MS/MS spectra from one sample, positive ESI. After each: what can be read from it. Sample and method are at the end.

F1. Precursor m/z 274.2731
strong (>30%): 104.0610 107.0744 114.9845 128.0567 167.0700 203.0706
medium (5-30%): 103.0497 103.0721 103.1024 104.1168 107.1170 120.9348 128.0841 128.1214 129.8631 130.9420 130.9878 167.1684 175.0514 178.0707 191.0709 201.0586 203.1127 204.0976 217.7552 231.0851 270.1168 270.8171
Unknown. Eluted at 1684 s.

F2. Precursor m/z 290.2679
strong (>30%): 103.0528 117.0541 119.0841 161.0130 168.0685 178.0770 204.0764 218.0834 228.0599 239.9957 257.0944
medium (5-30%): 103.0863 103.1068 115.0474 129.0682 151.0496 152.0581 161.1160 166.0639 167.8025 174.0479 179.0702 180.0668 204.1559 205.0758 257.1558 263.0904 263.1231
No confident match or formula. Eluted at 1705 s.

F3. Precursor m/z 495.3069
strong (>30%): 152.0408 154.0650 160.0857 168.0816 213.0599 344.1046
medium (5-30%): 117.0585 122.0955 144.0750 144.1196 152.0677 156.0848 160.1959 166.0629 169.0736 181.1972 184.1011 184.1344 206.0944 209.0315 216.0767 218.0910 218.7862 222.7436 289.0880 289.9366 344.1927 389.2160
Small ions: 154.0650 C11H8N+, 122.0955 C8H12N+. Eluted at 1719 s.

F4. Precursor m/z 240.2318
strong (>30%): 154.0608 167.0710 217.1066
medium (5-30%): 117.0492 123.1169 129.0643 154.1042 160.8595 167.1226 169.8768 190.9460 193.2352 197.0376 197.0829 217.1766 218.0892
Small ions: 123.1169 C9H15+. Eluted at 1720 s.

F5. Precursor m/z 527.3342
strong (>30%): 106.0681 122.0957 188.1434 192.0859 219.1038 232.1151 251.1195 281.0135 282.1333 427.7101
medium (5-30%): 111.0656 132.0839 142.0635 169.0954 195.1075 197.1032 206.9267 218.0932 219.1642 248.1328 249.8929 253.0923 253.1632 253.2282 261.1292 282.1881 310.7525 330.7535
Small ions: 122.0957 C8H12N+, 111.0656 C4H7N4+. Eluted at 1750 s.

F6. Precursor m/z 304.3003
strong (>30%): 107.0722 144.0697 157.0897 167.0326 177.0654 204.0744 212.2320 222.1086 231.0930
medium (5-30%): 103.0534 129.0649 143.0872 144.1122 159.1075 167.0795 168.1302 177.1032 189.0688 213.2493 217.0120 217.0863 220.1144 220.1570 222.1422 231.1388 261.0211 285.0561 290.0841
Ion formula probably C21H38N+. Much of the strong signal is not assigned to this ion. Eluted at 1754 s.

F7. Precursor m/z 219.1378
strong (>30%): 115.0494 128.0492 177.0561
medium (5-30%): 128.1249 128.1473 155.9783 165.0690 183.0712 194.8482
Not annotated. Eluted at 1786 s.

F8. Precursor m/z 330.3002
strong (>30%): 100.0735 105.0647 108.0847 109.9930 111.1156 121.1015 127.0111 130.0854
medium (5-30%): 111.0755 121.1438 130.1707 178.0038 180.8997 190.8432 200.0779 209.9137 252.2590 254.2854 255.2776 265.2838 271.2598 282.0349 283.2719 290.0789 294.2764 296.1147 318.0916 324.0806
The ion is C19H40NO3+. Much of the strong signal is not assigned to this ion. Eluted at 1927 s.

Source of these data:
Species: Mostuea brunonis
Instrument: Agilent 6530 QTOF
Preparation in this study: Stem alkaloid extract analysed on an Agilent 6530 QTOF.
Sample: extract: alkaloid extract; method: Agilent 6530 QTOF; material: stem
Title: Mostuea brunonis stem alkaloid extract
Tags: Alkaloid, sarpagane, Gelsemiaceae
Accession: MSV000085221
